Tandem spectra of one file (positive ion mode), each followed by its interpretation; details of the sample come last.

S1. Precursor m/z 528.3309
    [81.0701, 0.07] = C6H9+
    [93.0699, 0.07] = C7H9+
    [105.0697, 0.05] = C8H9+
    [107.0855, 0.11] = C8H11+
    [109.1012, 0.06] = C8H13+
    [119.0854, 0.08] = C9H11+
    [121.1012, 0.10]
    [133.1011, 0.10] = C10H13+
    [135.1167, 0.09]
    [136.0391, 0.08] = C7H6NO2+
    [145.1010, 0.07] = C11H13+
    [147.1170, 0.08] = C11H15+
    [149.1325, 0.06] = C11H17+
    [154.0499, 0.06] = C7H8NO3+
    [159.1169, 0.06] = C12H15+
    [161.1323, 0.06] = C12H17+
    [175.1478, 0.05] = C13H19+
    [187.1483, 0.05] = C14H19+
    [201.1637, 0.06] = C15H21+
    [211.1480, 0.05] = C16H19+
    [215.1795, 0.07] = C16H23+
    [218.0818, 0.06] = C12H12NO3+
    [229.1952, 0.05] = C17H25+
    [236.0915, 0.11] = C12H14NO4+
    [321.2575, 0.10] = C24H33+
    [339.2681, 0.19] = C24H35O+ loss of C7H11NO5
    [469.3134, 1.00]
    [492.3105, 0.64] = C31H42NO4+ loss of 2 H2O
Call: Likely formula C31H45NO6 ([M+H]+, ion C31H46NO6+). Observed at 7.0 min.
Structure candidates for C31H45NO6 [M+H]+, most likely first: CC(CCC(=O)Nc1ccc(O)c(C(=O)O)c1)C1CCC2C3CCC4CC(O)CCC4(C)C3CC(O)C12C (in silico) 0.15 | CC(CCC(=O)Nc1ccc(O)c(C(=O)O)c1)C1CCC2C3C(O)CC4CC(O)CCC4(C)C3CCC12C 0.06 | none of these 0.79

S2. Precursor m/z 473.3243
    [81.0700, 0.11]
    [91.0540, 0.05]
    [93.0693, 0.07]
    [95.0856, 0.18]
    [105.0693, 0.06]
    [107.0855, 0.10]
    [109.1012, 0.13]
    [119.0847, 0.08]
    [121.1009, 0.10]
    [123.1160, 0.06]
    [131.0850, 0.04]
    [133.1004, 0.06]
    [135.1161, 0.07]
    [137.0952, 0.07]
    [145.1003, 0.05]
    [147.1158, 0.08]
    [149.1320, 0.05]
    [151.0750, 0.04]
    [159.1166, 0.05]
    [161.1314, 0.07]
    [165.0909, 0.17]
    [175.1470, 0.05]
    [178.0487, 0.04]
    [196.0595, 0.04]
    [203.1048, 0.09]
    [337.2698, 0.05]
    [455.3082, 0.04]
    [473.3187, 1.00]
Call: Small ions: 159.1166 C12H15+, 149.1320 C11H17+, 109.1012 C8H13+, 107.0855 C8H11+, 105.0693 C8H9+, 95.0856 C7H11+, 91.0540 C7H7+, 81.0700 C6H9+. Commonly read as 91.0540 (benzyl or tropylium), though other structures fit. Observed at 7.0 min.

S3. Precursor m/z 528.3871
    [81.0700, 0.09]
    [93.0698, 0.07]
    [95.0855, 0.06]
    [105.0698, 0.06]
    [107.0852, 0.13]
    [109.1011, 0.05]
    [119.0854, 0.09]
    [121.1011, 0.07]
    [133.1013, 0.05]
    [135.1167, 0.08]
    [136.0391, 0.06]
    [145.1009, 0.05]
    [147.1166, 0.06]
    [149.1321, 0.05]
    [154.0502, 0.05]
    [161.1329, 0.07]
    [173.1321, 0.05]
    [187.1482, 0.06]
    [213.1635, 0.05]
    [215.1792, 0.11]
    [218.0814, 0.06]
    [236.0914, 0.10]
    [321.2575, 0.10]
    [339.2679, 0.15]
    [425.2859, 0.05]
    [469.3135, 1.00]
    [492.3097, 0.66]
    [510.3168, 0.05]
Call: Precursor loses C3H9N to 469.3135. Small ions: 173.1321 C13H17+, 161.1329 C12H17+, 154.0502 C7H8NO3+, 149.1321 C11H17+, 147.1166 C11H15+, 133.1013 C10H13+, 119.0854 C9H11+, 109.1011 C8H13+, 107.0852 C8H11+, 105.0698 C8H9+, 95.0855 C7H11+, 93.0698 C7H9+, 81.0700 C6H9+. Observed at 7.0 min.

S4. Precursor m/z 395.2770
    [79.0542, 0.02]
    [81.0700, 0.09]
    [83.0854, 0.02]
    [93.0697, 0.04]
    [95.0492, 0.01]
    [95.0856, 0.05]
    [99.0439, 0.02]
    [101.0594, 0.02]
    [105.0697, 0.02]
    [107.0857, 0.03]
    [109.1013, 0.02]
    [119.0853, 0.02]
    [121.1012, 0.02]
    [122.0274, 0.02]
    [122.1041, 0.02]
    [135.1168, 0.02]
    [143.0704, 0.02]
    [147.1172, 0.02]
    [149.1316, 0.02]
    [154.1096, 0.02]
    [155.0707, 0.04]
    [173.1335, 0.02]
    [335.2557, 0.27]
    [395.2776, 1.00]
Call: Precursor loses C2H4O2 to 335.2557. Small ions: 155.0707 C8H11O3+, 147.1172 C11H15+, 143.0704 C7H11O3+, 119.0853 C9H11+, 109.1013 C8H13+, 107.0857 C8H11+, 105.0697 C8H9+, 101.0594 C5H9O2+, 99.0439 C5H7O2+, 95.0856 C7H11+, 95.0492 C6H7O+, 93.0697 C7H9+, 83.0854 C6H11+, 81.0700 C6H9+, 79.0542 C6H7+. Ranked ion formulas (unconfirmed): C21H40NaO5+ (score 0.10, explains 84%). Observed at 7.1 min.

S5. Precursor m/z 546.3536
    [71.0732, 0.02]
    [79.0544, 0.01]
    [81.0338, 0.01]
    [81.0700, 0.03]
    [86.0965, 0.36] = C5H12N+
    [87.0445, 0.01]
    [89.0597, 0.02]
    [93.0697, 0.03]
    [95.0856, 0.02]
    [98.9845, 0.01]
    [104.1070, 0.88] = C5H14NO+
    [107.0856, 0.01]
    [109.1013, 0.01]
    [121.1012, 0.02]
    [124.9997, 0.17] = C2H6O4P+
    [146.9823, 0.02]
    [184.0733, 1.00] = C5H15NO4P+
    [356.2961, 0.02]
    [398.7283, 0.01]
    [487.2688, 0.03]
    [528.3426, 0.07]
    [528.4513, 0.02]
    [546.3541, 0.19] = C28H53NO7P+ (precursor)
Call: Likely the lipid LPC 20:3 (C28H52NO7P, [M+H]+). Observed at 7.1 min.

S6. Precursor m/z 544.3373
    [71.0732, 0.05]
    [71.0857, 0.03]
    [79.0545, 0.03]
    [81.0700, 0.10] = C6H9+
    [83.0857, 0.11] = C6H11+
    [85.1011, 0.01]
    [86.0965, 0.45] = C5H12N+
    [93.0698, 0.06] = C7H9+
    [95.0853, 0.12] = C7H11+
    [97.0648, 0.02]
    [97.1012, 0.06] = C7H13+
    [104.1070, 0.08] = C5H14NO+
    [107.0854, 0.04]
    [109.1009, 0.06] = C8H13+
    [121.1011, 0.06]
    [123.1162, 0.01]
    [135.1168, 0.05]
    [145.9747, 0.02]
    [146.9817, 1.00] = C2H5NaO4P+
    [149.1323, 0.03]
    [163.1465, 0.02]
    [166.8425, 0.01]
    [184.0729, 0.05]
    [204.9327, 0.02]
    [339.2890, 0.32] = C21H39O3+
    [361.2694, 0.03]
    [485.2634, 0.70] = C23H43NaO7P+ loss of C3H9N
    [544.3372, 0.35] = C26H52NNaO7P+ (precursor)
Call: Likely the lipid LPC 18:1 (C26H52NO7P, [M+Na]+). Observed at 7.2 min.

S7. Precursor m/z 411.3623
    [81.0701, 0.04] = C6H9+
    [83.0858, 0.04]
    [93.0700, 0.04]
    [95.0856, 0.06] = C7H11+
    [97.1012, 0.04]
    [98.9753, 0.43]
    [116.9858, 0.40]
    [121.1011, 0.05]
    [123.1165, 0.04]
    [134.9964, 0.24]
    [149.0961, 1.00] = C10H13O+
    [151.0751, 0.04]
    [158.9967, 0.05]
    [174.1041, 0.06]
    [175.1117, 0.35] = C12H15O+
    [177.0070, 0.06]
    [187.1116, 0.04]
    [189.1273, 0.66] = C13H17O+
    [201.1269, 0.07] = C14H17O+
    [203.1431, 0.13] = C14H19O+
    [265.1477, 0.04]
    [305.1786, 0.07]
    [307.1576, 0.28]
    [323.1908, 0.03]
    [325.1691, 0.04]
    [347.1895, 0.06]
    [365.1995, 0.08]
    [411.3637, 0.20] = C29H47O+ (precursor)
Call: Tentatively CC(C)=CCCC(C)CCCC(C)=CCCC1(C)CCc2cc(C)c(C)c(C)c2O1 or a related isomer (C29H46O, [M+H]+). A better scan would help confirm this. Observed at 7.2 min.
Structure candidates, most likely first: CC(C)=CCCC(C)CCCC(C)=CCCC1(C)CCc2cc(C)c(C)c(C)c2O1 as [M+H]+ 0.08 | CC(C)=CCCC(C)CCCC(C)CCCC1(C)CCc2c(C)c(O)c(C)c(C)c2O1 as [M+H-H2O]+ 0.05 | none of these 0.87

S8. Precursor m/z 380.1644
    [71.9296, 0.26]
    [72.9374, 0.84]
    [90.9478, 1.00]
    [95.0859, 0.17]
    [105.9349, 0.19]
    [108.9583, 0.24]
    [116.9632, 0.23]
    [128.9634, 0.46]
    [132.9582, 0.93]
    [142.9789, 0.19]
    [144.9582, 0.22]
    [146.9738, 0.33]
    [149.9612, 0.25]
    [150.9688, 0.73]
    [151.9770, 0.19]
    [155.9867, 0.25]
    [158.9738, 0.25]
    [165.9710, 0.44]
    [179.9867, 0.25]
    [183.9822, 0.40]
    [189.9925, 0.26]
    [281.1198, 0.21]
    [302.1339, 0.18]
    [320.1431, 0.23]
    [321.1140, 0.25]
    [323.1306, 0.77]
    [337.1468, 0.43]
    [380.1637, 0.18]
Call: Probably not a sample metabolite as such: iron adduct ion, FeC16H35NO3Cl+. Observed at 7.2 min.

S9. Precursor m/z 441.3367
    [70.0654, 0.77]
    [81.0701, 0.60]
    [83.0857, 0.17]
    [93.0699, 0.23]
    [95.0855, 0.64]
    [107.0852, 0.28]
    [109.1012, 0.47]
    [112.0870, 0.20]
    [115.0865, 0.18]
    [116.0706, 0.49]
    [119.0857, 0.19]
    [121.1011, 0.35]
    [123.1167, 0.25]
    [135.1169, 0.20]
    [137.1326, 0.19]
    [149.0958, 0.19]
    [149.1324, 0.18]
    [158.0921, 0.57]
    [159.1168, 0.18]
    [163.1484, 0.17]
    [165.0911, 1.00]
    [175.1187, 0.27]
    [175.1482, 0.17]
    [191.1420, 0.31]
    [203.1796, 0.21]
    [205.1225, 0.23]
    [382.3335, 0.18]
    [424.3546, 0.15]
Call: Small ions: 165.0911 C10H13O2+, 163.1484 C12H19+, 159.1168 C12H15+, 158.0921 C6H12N3O2+, 149.1324 C11H17+, 149.0958 C10H13O+, 137.1326 C10H17+, 123.1167 C9H15+, 119.0857 C9H11+, 116.0706 C5H10NO2+, 115.0865 C5H11N2O+, 112.0870 C5H10N3+, 109.1012 C8H13+, 107.0852 C8H11+, 95.0855 C7H11+, 93.0699 C7H9+, 83.0857 C6H11+, 81.0701 C6H9+, 70.0654 C4H8N+. Commonly read as 70.0654 (proline immonium), though other structures fit. Observed at 7.2 min.

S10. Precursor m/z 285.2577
    [79.0544, 0.12] = C6H7+
    [81.0335, 0.11]
    [81.0701, 0.17] = C6H9+
    [83.0855, 0.08] = C6H11+
    [91.0543, 0.22] = C7H7+ loss of C14H26
    [93.0699, 0.16] = C7H9+ loss of C14H24
    [95.0857, 0.17] = C7H11+ loss of C14H22
    [105.0700, 0.24] = C8H9+ loss of C13H24
    [107.0854, 0.09] = C8H11+ loss of C13H22
    [109.1012, 0.11] = C8H13+ loss of C13H20
    [117.0699, 0.09] = C9H9+ loss of C12H24
    [119.0853, 0.18] = C9H11+ loss of C12H22
    [121.1012, 0.20]
    [131.0855, 0.23] = C10H11+ loss of C11H22
    [133.1012, 0.24] = C10H13+ loss of C11H20
    [135.1167, 0.08]
    [145.1010, 0.26] = C11H13+ loss of C10H20
    [147.1167, 0.19] = C11H15+ loss of C10H18
    [149.0963, 0.18]
    [159.1168, 0.17] = C12H15+ loss of C9H18
    [161.1325, 0.09] = C12H17+ loss of C9H16
    [173.1324, 0.21] = C13H17+ loss of C8H16
    [175.1115, 0.30]
    [175.1484, 0.09] = C13H19+ loss of C8H14
    [187.1483, 0.20] = C14H19+ loss of C7H14
    [189.1271, 0.36]
    [203.1790, 0.11] = C15H23+ loss of C6H10
    [285.2574, 1.00] = C21H33+ (precursor)
Call: Ion formula C21H33+; adduct and structure open. Observed at 7.3 min.

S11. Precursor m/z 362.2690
    [86.0965, 0.84] = C5H12N+
    [107.0493, 0.03]
    [107.0851, 0.02]
    [123.0441, 0.20] = C7H7O2+
    [252.7775, 0.02]
    [292.2980, 0.02]
    [321.1461, 0.06]
    [325.3359, 0.02]
    [358.9848, 0.02]
    [362.2691, 1.00] = C22H36NO3+ (precursor)
Call: Likely formula C22H35NO3 ([M+H]+, ion C22H36NO3+). Observed at 7.3 min.
Structure candidates for C22H35NO3 [M+H]+, most likely first: O=C(CCCCCCCCCCc1ccc(O)c(O)c1)N1CCCCC1 (in silico) 0.21 | none of these 0.79

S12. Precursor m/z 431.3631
    [80.0499, 0.24] = C5H6N+
    [81.0700, 0.14] = C6H9+
    [84.0809, 0.41] = C5H10N+
    [86.0965, 0.31] = C5H12N+
    [95.0855, 0.13] = C7H11+
    [107.0853, 0.10] = C8H11+
    [109.0286, 0.11] = C6H5O2+
    [109.1015, 0.10] = C8H13+
    [134.0964, 0.16] = C9H12N+
    [135.1163, 0.09]
    [136.1122, 0.22] = C9H14N+
    [145.1006, 0.10] = C11H13+
    [148.1121, 0.24] = C10H14N+
    [149.0961, 0.18] = C10H13O+
    [150.0995, 0.14]
    [165.0909, 0.76] = C10H13O2+
    [190.1298, 0.09]
    [192.1023, 0.16] = C11H14NO2+
    [281.2253, 0.10]
    [299.2373, 0.19] = C21H31O+ loss of C6H16N2O
    [302.2861, 0.09]
    [304.2992, 0.14] = C21H38N+ loss of C6H9NO2
    [370.3461, 0.41] = C26H44N+ loss of CH3NO2
    [387.3720, 0.26]
    [395.2936, 0.11]
    [413.3052, 0.22]
    [414.3382, 0.46]
    [431.3633, 1.00] = C27H47N2O2+ (precursor)
Call: Best ion formula, uncertain: C27H47N2O2+. Observed at 7.3 min.

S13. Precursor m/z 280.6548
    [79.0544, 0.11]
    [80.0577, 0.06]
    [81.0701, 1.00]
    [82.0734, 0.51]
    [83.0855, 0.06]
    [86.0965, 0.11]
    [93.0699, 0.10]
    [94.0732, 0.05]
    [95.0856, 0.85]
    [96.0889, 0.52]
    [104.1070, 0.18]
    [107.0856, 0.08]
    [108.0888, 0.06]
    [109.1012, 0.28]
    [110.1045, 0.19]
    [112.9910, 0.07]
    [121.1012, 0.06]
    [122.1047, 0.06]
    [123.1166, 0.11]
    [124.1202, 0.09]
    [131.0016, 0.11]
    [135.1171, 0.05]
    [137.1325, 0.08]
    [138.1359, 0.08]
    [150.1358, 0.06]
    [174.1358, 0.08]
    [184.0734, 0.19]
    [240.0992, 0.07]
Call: Small ions: 79.0544 C6H7+. Observed at 7.3 min.

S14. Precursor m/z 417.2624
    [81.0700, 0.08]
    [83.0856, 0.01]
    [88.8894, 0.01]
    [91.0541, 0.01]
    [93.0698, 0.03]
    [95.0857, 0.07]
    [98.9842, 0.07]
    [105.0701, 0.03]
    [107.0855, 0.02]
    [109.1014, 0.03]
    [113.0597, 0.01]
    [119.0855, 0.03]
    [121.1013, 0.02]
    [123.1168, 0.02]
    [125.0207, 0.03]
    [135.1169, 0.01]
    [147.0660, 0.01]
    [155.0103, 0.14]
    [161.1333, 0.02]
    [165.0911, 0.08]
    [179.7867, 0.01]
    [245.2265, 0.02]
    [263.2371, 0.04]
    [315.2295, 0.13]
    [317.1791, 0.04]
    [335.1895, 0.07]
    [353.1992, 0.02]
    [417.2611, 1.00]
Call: Small ions: 165.0911 C10H13O2+, 123.1168 C9H15+, 119.0855 C9H11+, 113.0597 C6H9O2+, 109.1014 C8H13+, 107.0855 C8H11+, 105.0701 C8H9+, 95.0857 C7H11+, 93.0698 C7H9+, 91.0541 C7H7+, 83.0856 C6H11+, 81.0700 C6H9+. Observed at 7.4 min.

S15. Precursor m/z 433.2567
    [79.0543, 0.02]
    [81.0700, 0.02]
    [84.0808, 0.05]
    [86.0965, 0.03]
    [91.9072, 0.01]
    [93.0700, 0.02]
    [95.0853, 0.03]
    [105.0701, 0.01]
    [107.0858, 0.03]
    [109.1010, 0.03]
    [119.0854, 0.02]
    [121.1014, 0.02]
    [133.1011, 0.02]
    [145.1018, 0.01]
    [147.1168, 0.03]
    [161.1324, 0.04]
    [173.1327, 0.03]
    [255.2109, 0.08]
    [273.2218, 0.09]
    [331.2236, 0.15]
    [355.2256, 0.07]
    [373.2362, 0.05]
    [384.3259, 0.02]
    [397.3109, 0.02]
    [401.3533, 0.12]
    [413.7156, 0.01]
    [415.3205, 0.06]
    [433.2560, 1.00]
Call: Precursor loses C2H4O2 to 373.2362. Small ions: 173.1327 C13H17+, 161.1324 C12H17+, 147.1168 C11H15+, 133.1011 C10H13+, 119.0854 C9H11+, 109.1010 C8H13+, 107.0858 C8H11+, 105.0701 C8H9+, 95.0853 C7H11+, 93.0700 C7H9+, 86.0965 C5H12N+, 84.0808 C5H10N+, 81.0700 C6H9+, 79.0543 C6H7+. Commonly read as 86.0965 (leucine or isoleucine immonium), 84.0808 (lysine or pipecolate immonium), though other structures fit. Observed at 7.4 min.

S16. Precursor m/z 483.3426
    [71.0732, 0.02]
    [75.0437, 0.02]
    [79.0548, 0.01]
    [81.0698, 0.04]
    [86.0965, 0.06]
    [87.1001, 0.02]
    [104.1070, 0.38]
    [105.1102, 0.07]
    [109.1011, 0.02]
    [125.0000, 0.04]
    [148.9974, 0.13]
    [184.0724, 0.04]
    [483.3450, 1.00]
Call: Small ions: 109.1011 C8H13+, 104.1070 C5H14NO+, 86.0965 C5H12N+, 81.0698 C6H9+. Commonly read as 104.1070 (choline), though other structures fit. Observed at 7.5 min.

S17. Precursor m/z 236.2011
    [79.0544, 0.03] = C6H7+ loss of C9H19NO
    [81.0336, 0.13] = C5H5O+ loss of C10H21N
    [81.0700, 0.05] = C6H9+ loss of C9H17NO
    [83.0492, 0.03] = C5H7O+ loss of C10H19N
    [84.0809, 0.02] = C5H10N+ loss of C10H16O
    [86.0965, 0.10] = C5H12N+ loss of C10H14O
    [93.0700, 0.03] = C7H9+ loss of C8H17NO
    [95.0491, 0.10] = C6H7O+ loss of C9H19N
    [95.0855, 0.01] = C7H11+ loss of C8H15NO
    [105.0700, 0.02] = C8H9+ loss of C7H17NO
    [107.0854, 0.03] = C8H11+ loss of C7H15NO
    [109.0647, 0.02] = C7H9O+ loss of C8H17N
    [109.1011, 0.02] = C8H13+ loss of C7H13NO
    [112.0758, 0.07] = C6H10NO+ loss of C9H16
    [119.0854, 0.02] = C9H11+ loss of C6H15NO
    [120.0888, 0.02]
    [121.1010, 0.02]
    [122.1045, 0.03]
    [133.1011, 0.04] = C10H13+ loss of C5H13NO
    [134.1044, 0.03]
    [148.1203, 0.02]
    [151.1117, 0.11] = C10H15O+ loss of C5H11N
    [176.1514, 0.02]
    [190.1669, 0.05]
    [208.2053, 0.01] = C14H26N+ loss of CO
    [213.9223, 0.01]
    [218.1617, 0.01]
    [236.2009, 1.00] = C15H26NO+ (precursor)
Call: Likely the lipid FA 10:2 amide of piperidine (C15H25NO, [M+H]+). Observed at 7.5 min.

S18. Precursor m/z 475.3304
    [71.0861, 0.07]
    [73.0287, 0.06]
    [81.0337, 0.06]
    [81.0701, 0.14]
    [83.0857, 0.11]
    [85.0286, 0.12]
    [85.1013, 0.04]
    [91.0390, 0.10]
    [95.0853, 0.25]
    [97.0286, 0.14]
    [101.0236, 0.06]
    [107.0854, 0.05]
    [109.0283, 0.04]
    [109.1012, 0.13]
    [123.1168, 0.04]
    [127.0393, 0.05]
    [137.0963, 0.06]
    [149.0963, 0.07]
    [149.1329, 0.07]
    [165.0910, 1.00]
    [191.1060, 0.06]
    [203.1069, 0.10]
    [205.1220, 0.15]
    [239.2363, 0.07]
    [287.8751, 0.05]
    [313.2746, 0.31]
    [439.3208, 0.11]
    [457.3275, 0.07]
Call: Small ions: 149.1329 C11H17+, 149.0963 C10H13O+, 137.0963 C9H13O+, 127.0393 C6H7O3+, 109.1012 C8H13+, 101.0236 C4H5O3+, 97.0286 C5H5O2+, 95.0853 C7H11+, 91.0390 C3H7O3+, 85.0286 C4H5O2+, 83.0857 C6H11+, 81.0701 C6H9+, 81.0337 C5H5O+, 73.0287 C3H5O2+, 71.0861 C5H11+. Observed at 7.6 min.

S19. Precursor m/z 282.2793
    [71.0858, 0.18] = C5H11+
    [72.0811, 0.10] = C4H10N+
    [81.0701, 0.35] = C6H9+
    [83.0856, 0.54] = C6H11+ loss of C12H25NO
    [85.1013, 0.09] = C6H13+ loss of C12H23NO
    [86.0600, 0.07] = C4H8NO+ loss of C14H28
    [93.0700, 0.21] = C7H9+ loss of C11H27NO
    [95.0855, 0.30] = C7H11+ loss of C11H25NO
    [97.0648, 0.18] = C6H9O+ loss of C12H27N
    [97.1012, 0.46] = C7H13+ loss of C11H23NO
    [100.0756, 0.17] = C5H10NO+ loss of C13H26
    [107.0856, 0.15] = C8H11+ loss of C10H25NO
    [109.1011, 0.19] = C8H13+ loss of C10H23NO
    [111.0803, 0.17] = C7H11O+ loss of C11H25N
    [111.1168, 0.20] = C8H15+ loss of C10H21NO
    [114.0913, 0.11] = C6H12NO+ loss of C12H24
    [121.1012, 0.22]
    [125.0958, 0.06] = C8H13O+ loss of C10H23N
    [125.1320, 0.08] = C9H17+ loss of C9H19NO
    [128.1073, 0.12] = C7H14NO+ loss of C11H22
    [135.1168, 0.20]
    [139.1118, 0.09] = C9H15O+ loss of C9H21N
    [149.1323, 0.20] = C11H17+ loss of C7H19NO
    [163.1477, 0.14]
    [177.1633, 0.08]
    [247.2426, 0.38] = C18H31+ loss of H2O + NH3
    [265.2526, 0.31] = C18H33O+ loss of NH3
    [282.2790, 1.00] = C18H36NO+ (precursor)
Call: A weak lead: FA 18:1 amide, C18H35NO, [M+H]+. Observed at 7.6 min.

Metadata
The study covers: Homo sapiens, Solanum lycopersicum
MS platform: Q Exactive
Study design: Benchmark dataset of mixtures of four extracts (human serum reference material, two human fecal samples, tomato seedling) combined at defined ratios. Runs were acquired on a Q Exactive under three chromatographic conditions to test ordination methods on gradients of sample proportions.
Preparation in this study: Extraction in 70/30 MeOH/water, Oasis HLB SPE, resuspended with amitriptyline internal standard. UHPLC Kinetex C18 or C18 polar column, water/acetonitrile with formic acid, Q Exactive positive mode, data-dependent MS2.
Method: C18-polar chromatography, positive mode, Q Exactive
Extract: 70/30 methanol/water, SPE
Group: mixture percent fecal 1_fecal 2_tomato_serum: 20_20_40_20
Material: mixture of extracts
Study: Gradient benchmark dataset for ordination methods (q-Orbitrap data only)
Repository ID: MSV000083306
